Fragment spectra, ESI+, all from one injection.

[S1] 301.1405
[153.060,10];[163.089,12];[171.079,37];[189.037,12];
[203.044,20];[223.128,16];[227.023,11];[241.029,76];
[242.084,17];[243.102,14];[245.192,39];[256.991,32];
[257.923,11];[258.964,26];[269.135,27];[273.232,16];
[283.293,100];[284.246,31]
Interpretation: Best ion formula, uncertain: C16H22NaO4+. A better scan would help confirm this. Retention time: 13.2 min.

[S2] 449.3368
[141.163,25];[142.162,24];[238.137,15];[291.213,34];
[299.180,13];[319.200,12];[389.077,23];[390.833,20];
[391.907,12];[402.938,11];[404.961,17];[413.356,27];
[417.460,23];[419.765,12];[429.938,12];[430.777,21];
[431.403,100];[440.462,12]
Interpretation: Best ion formula, uncertain: C26H45N2O4+. A better scan would help confirm this. Much of the strong signal is not assigned to this ion. Retention time: 13.3 min.

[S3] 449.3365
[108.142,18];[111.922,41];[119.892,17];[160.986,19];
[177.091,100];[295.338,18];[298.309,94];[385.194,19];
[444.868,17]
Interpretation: Best ion formula, uncertain: C26H45N2O4+. A better scan would help confirm this. (p = 0.74). Retention time: 13.8 min.
Annotated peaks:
177.091 C11H13O2+
298.309 C19H40NO+

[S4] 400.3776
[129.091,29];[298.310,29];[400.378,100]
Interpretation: Best ion formula, uncertain: C24H50NO3+. (p = 0.74). Retention time: 13.8 min.
Annotated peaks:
129.091 C7H13O2+
298.310 C19H40NO+
400.378 C24H50NO3+ precursor

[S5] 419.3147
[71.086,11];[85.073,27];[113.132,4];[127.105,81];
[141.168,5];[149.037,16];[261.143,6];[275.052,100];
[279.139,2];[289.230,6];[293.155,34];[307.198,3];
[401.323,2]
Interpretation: Composition C26H43O4+; not identified further. A better scan would help confirm this. Much of the strong signal is not assigned to this ion. Retention time: 13.4 min.

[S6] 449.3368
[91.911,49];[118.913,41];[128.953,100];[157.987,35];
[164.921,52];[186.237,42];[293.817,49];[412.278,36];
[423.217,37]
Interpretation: Best ion formula, uncertain: C26H45N2O4+. A better scan would help confirm this. Retention time: 13.3 min.

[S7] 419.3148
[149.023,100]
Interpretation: Ion C26H43O4+, likely [M+H]+ of C26H42O4; structure open. Class: Benzene and substituted derivatives. (p = 0.77). Retention time: 14.0 min.
Annotated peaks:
149.023 C8H5O3+
Structure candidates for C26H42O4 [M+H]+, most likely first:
Diisononyl phthalate, CC(C)CCCCCCOC(=O)c1ccccc1C(=O)OCCCCCCC(C)C, p=0.30
CCCCC(C)COC(=O)c1ccccc1C(=O)OCCC(C)CC(C)CCCC, p=0.06
Dinonyl phthalate, CCCCCCCCCOC(=O)c1ccccc1C(=O)OCCCCCCCCC, p=0.05
2-O-butan-2-yl 1-O-tetradecyl benzene-1,2-dicarboxylate, CCCCCCCCCCCCCCOC(=O)c1ccccc1C(=O)OC(C)CC, p=0.05
Octyl decyl phthalate, CCCCCCCCCCOC(=O)c1ccccc1C(=O)OCCCCCCCC, p=0.04
something else, p=0.50

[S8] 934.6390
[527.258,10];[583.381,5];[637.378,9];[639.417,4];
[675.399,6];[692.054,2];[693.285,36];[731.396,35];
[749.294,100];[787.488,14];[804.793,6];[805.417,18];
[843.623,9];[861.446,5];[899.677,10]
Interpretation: Best ion formula, uncertain: C56H88NO10+. A better scan would help confirm this. Much of the strong signal is not assigned to this ion. Retention time: 13.2 min.

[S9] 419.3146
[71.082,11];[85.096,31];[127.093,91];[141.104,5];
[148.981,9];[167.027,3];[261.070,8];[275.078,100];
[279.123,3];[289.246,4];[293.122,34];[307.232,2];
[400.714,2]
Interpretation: Best ion formula, uncertain: C26H43O4+. A better scan would help confirm this. Much of the strong signal is not assigned to this ion. Retention time: 13.1 min.

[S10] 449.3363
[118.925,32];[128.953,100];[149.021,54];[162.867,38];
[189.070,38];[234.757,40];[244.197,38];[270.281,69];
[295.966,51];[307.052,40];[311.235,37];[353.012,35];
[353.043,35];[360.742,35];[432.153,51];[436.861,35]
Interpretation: Best ion formula, uncertain: C26H45N2O4+. A better scan would help confirm this. Retention time: 14.0 min.

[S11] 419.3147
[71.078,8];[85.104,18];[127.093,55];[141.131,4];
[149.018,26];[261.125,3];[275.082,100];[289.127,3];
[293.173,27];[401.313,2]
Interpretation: Composition C26H43O4+; not identified further. A better scan would help confirm this. Much of the strong signal is not assigned to this ion. Retention time: 13.8 min.

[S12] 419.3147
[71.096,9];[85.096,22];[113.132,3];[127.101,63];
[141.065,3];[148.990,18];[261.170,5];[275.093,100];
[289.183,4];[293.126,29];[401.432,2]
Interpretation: Composition C26H43O4+; not identified further. A better scan would help confirm this. Much of the strong signal is not assigned to this ion. Retention time: 13.6 min.

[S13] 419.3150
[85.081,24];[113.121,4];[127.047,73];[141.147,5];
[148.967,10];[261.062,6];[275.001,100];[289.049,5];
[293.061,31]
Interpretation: Best ion formula, uncertain: C26H43O4+. A better scan would help confirm this. Much of the strong signal is not assigned to this ion. Retention time: 13.3 min.

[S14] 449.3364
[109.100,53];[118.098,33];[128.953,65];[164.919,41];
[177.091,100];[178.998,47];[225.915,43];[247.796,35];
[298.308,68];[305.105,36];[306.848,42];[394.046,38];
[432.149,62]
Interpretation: Best ion formula, uncertain: C26H45N2O4+. A better scan would help confirm this. Retention time: 13.6 min.

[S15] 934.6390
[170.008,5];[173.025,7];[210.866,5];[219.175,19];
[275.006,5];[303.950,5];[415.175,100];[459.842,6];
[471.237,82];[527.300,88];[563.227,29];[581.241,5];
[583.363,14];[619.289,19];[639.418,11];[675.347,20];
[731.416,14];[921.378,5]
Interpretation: Tentatively CC(C)(C)c1cc(CCC(=O)OCC(CO)(COC(=O)CCc2cc(C(C)(C)C)c(O)c(C(C)(C)C)c2)COC(=O)CCc2cc(C(C)(C)C)c(O)c(C(C)(C)C)c2)cc(C(C)(C)C)c1O (C56H84O10, [M+NH4]+). (p = 0.69). Retention time: 13.2 min.
Annotated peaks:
170.008 C6H4NO5+
219.175 C15H23O+
415.175 C23H27O7+
471.237 C27H35O7+
527.300 C31H43O7+
583.363 C35H51O7+
Structure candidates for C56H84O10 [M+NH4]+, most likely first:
CC(C)(C)c1cc(CCC(=O)OCC(CO)(COC(=O)CCc2cc(C(C)(C)C)c(O)c(C(C)(C)C)c2)COC(=O)CCc2cc(C(C)(C)C)c(O)c(C(C)(C)C)c2)cc(C(C)(C)C)c1O, p=0.69
something else, p=0.31

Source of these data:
Organism: Homo sapiens
Preparation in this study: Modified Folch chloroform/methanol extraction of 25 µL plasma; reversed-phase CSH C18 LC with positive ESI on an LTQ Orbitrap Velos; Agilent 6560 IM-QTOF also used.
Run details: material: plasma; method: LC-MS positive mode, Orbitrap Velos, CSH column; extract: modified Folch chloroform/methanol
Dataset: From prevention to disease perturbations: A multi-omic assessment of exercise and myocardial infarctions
